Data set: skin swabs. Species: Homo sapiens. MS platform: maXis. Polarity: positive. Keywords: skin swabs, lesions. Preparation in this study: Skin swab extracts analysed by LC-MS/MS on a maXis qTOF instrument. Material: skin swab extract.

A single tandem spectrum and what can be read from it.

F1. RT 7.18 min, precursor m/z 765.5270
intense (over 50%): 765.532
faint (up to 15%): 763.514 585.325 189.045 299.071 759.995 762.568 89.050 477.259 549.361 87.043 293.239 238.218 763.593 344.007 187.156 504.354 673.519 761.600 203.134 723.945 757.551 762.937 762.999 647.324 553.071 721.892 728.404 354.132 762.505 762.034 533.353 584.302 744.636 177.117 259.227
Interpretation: Tentative composition C38H78NaO13+. This ion alone may not settle the call.
